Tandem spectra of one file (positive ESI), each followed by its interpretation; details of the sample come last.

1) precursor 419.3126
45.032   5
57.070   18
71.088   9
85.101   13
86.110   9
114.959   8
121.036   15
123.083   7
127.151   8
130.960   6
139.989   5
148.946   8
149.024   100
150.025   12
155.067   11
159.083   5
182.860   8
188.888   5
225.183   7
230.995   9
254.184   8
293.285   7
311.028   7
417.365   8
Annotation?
Likely formula C26H42O4 ([M+H]+, ion C26H43O4+). Class: Benzene and substituted derivatives. Observed at 1365 s.
Possible structures for C26H42O4 [M+H]+ (probability): Diisononyl phthalate, CC(C)CCCCCCOC(=O)c1ccccc1C(=O)OCCCCCCC(C)C 0.09 | Octyl decyl phthalate, CCCCCCCCCCOC(=O)c1ccccc1C(=O)OCCCCCCCC 0.06 | other 0.85
Peak assignments: m/z 57.070 C4H9+ | m/z 85.101 C6H13+ | m/z 149.024 C8H5O3+ | m/z 225.183 C14H25O2+ | m/z 293.285 C20H37O+

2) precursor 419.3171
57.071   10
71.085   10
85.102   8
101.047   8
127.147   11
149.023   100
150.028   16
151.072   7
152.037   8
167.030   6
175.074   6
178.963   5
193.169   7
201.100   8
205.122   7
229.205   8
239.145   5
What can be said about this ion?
Tentative composition C26H43O4+. Class: Benzene and substituted derivatives. This scan alone may not settle the call. Observed at 1325 s.
Possible structures for C26H42O4 [M+H]+ (probability): Diisononyl phthalate, CC(C)CCCCCCOC(=O)c1ccccc1C(=O)OCCCCCCC(C)C 0.15 | Octyl decyl phthalate, CCCCCCCCCCOC(=O)c1ccccc1C(=O)OCCCCCCCC 0.04 | bis(4,6-dimethylheptyl) benzene-1,2-dicarboxylate, CC(C)CC(C)CCCOC(=O)c1ccccc1C(=O)OCCCC(C)CC(C)C 0.04 | CCCCC(C)CCCOC(=O)c1ccccc1C(=O)OCCCCCCC(C)C 0.03 | other 0.74
Peak assignments: m/z 57.071 C4H9+ | m/z 71.085 C5H11+ | m/z 85.102 C6H13+ | m/z 127.147 C9H19+ | m/z 149.023 C8H5O3+ | m/z 175.074 C11H11O2+ | m/z 205.122 C13H17O2+

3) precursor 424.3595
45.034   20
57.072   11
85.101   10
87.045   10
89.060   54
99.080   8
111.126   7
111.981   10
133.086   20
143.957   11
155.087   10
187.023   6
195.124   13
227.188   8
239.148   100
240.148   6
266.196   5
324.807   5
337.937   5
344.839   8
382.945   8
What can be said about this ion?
[M+NH4]+ of C22H46O6; probably Laureth-5, CCCCCCCCCCCCOCCOCCOCCOCCOCCO or a near isomer. Observed at 1296 s.
Possible structures for C22H46O6 [M+NH4]+ (probability): Laureth-5, CCCCCCCCCCCCOCCOCCOCCOCCOCCO 0.71 | other 0.29
Peak assignments: m/z 45.034 C2H5O+ | m/z 85.101 C6H13+ | m/z 87.045 C4H7O2+ | m/z 99.080 C6H11O+ | m/z 239.148 C10H23O6+ | m/z 266.196 C12H28NO5+

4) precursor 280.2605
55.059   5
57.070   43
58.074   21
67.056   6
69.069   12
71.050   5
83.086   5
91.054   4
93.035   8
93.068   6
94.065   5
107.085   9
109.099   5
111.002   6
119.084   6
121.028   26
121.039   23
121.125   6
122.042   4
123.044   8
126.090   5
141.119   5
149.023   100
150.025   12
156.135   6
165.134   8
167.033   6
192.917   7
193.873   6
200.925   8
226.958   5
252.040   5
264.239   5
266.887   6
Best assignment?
Tentative composition C18H34NO+. This scan alone may not settle the call. Some main peaks are unassigned, so the spectrum may be mixed. Observed at 1209 s.

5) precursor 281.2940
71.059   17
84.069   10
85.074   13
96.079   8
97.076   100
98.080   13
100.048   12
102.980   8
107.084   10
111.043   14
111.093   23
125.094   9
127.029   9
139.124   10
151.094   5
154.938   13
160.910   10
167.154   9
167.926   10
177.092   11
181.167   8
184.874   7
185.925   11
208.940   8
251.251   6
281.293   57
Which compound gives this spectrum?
Tentative composition C18H37N2+. Observed at 947 s.

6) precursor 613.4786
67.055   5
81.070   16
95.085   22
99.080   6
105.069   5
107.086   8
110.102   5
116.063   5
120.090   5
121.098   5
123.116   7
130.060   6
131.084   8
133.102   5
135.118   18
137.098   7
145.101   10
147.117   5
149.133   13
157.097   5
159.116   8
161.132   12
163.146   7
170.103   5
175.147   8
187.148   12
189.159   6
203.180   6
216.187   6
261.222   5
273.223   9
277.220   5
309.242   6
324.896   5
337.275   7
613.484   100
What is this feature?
Tentative composition C39H65O5+. Observed at 1347 s.
Peak assignments: m/z 67.055 C5H7+ | m/z 81.070 C6H9+ | m/z 95.085 C7H11+ | m/z 99.080 C6H11O+ | m/z 105.069 C8H9+ | m/z 107.086 C8H11+ | m/z 123.116 C9H15+ | m/z 133.102 C10H13+ | m/z 145.101 C11H13+ | m/z 147.117 C11H15+ | m/z 149.133 C11H17+ | m/z 159.116 C12H15+ | m/z 161.132 C12H17+ | m/z 175.147 C13H19+ | m/z 187.148 C14H19+ | m/z 203.180 C15H23+ | m/z 216.187 C16H24+• | m/z 261.222 C18H29O+ | m/z 273.223 C19H29O+ | m/z 309.242 C19H33O3+ | m/z 337.275 C21H37O3+ | m/z 613.484 C39H65O5+ precursor

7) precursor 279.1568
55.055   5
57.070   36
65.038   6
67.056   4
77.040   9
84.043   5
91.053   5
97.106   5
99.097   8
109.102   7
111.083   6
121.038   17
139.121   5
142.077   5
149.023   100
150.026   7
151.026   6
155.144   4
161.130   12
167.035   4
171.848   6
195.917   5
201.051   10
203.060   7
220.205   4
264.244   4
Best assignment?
Likely formula C16H22O4 ([M+H]+, ion C16H23O4+). Class: Benzene and substituted derivatives. Observed at 1209 s.
Possible structures for C16H22O4 [M+H]+ (probability): O=C1CCC2(CC1)OOC1(O2)C2CC3CC(C2)CC1C3 0.17 | Diisobutyl phthalate, CC(C)COC(=O)c1ccccc1C(=O)OCC(C)C 0.11 | Dibutyl phthalate, CCCCOC(=O)c1ccccc1C(=O)OCCCC 0.05 | other 0.67
Peak assignments: m/z 55.055 C4H7+ | m/z 57.070 C4H9+ | m/z 65.038 C5H5+ | m/z 77.040 C6H5+ | m/z 109.102 C8H13+ | m/z 149.023 C8H5O3+ | m/z 155.144 C10H19O+

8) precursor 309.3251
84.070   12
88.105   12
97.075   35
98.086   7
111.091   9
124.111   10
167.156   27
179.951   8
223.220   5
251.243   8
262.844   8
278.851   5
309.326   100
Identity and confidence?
The ion is C20H41N2+. This scan alone may not settle the call. Observed at 1054 s.

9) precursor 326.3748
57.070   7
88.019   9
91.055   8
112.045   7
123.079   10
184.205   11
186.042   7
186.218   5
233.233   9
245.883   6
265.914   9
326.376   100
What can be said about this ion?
The ion is C22H48N+. This scan alone may not settle the call. Observed at 1072 s.

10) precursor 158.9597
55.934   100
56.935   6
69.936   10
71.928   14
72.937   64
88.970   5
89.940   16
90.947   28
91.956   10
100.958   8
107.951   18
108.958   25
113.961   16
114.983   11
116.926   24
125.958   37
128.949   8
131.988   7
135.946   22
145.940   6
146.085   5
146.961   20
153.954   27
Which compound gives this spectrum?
Reads as inorganic or metal-containing ion. Observed at 867 s.

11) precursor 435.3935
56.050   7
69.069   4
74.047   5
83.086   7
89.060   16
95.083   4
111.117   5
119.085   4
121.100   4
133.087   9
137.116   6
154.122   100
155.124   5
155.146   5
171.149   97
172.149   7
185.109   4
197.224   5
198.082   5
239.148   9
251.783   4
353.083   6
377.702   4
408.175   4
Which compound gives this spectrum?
Tentative composition C27H51N2O2+. Observed at 1373 s.
Peak assignments: m/z 56.050 C3H6N+ | m/z 69.069 C5H9+ | m/z 83.086 C6H11+ | m/z 111.117 C8H15+ | m/z 119.085 C9H11+ | m/z 121.100 C9H13+ | m/z 154.122 C9H16NO+ | m/z 171.149 C9H19N2O+

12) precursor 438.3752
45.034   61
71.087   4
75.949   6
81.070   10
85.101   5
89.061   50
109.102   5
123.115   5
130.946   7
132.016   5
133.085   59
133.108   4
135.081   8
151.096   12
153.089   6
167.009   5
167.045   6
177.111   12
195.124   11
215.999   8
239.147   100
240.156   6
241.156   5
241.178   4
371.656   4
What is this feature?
Tentative composition C23H52NO6+. Observed at 1380 s.
Possible structures for C23H48O6 [M+NH4]+ (probability): 2-[2-[2-[2-(2-tridecoxyethoxy)ethoxy]ethoxy]ethoxy]ethanol, CCCCCCCCCCCCCOCCOCCOCCOCCOCCO 0.39 | other 0.61
Peak assignments: m/z 45.034 C2H5O+ | m/z 81.070 C6H9+ | m/z 85.101 C6H13+ | m/z 135.081 C9H11O+ | m/z 151.096 C6H15O4+ | m/z 153.089 C9H13O2+ | m/z 195.124 C8H19O5+ | m/z 239.147 C10H23O6+

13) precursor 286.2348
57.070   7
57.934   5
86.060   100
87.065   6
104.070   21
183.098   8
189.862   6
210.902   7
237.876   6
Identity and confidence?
Tentatively GABA-C12:0, CCCCCCCCCCCC(=O)NCCCC(=O)O or a related isomer (C16H31NO3, [M+H]+). This scan alone may not settle the call. Observed at 1185 s.
Possible structures for C16H31NO3 [M+H]+ (probability): GABA-C12:0, CCCCCCCCCCCC(=O)NCCCC(=O)O 0.32 | other 0.68
Peak assignments: m/z 57.070 C4H9+ | m/z 86.060 C4H8NO+ | m/z 104.070 C4H10NO2+

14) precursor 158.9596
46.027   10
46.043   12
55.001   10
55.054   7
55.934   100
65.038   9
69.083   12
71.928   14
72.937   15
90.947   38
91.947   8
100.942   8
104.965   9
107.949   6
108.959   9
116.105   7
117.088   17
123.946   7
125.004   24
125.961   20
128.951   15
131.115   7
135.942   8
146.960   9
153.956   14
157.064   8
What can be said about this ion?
Reads as inorganic or metal-containing ion. Observed at 939 s.

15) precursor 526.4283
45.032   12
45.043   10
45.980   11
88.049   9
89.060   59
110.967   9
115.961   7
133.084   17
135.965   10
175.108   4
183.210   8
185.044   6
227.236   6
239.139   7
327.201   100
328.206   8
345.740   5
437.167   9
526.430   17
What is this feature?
Likely formula C27H56O8 ([M+NH4]+, ion C27H60NO8+). This scan alone may not settle the call. Observed at 1368 s.
Peak assignments: m/z 183.210 C13H27+ | m/z 227.236 C15H31O+ | m/z 327.201 C14H31O8+ | m/z 526.430 C27H60NO8+ precursor

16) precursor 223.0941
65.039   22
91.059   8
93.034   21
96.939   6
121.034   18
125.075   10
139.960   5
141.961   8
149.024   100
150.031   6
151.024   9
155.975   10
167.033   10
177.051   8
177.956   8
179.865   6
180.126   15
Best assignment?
Likely formula C12H14O4 ([M+H]+, ion C12H15O4+). Class: Benzene and substituted derivatives. This scan alone may not settle the call. Observed at 851 s.
Possible structures for C12H14O4 [M+H]+ (probability): Monobutyl phthalate, CCCCOC(=O)c1ccccc1C(=O)O 0.18 | Diethyl phthalate, CCOC(=O)c1ccccc1C(=O)OCC 0.13 | other 0.69
Peak assignments: m/z 65.039 C5H5+ | m/z 93.034 C6H5O+ | m/z 149.024 C8H5O3+ (C4H10O lost) | m/z 167.033 C8H7O4+ (C4H8 lost)

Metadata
Sample origin: Nepenthes x ventrata
Mass spectrometer: Bruker Daltonics maXis series
Study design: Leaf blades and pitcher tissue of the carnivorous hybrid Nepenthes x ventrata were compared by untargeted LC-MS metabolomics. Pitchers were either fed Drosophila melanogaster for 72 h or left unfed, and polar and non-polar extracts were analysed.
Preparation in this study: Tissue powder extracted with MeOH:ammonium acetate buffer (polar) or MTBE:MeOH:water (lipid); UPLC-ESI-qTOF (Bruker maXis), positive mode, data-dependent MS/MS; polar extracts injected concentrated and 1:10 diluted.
Material: pitcher tissue
Treatment: fed Drosophila melanogaster
Time: 72 h
Extract: polar (methanol buffer)
Method: diluted 1:10 injection, positive mode
Project: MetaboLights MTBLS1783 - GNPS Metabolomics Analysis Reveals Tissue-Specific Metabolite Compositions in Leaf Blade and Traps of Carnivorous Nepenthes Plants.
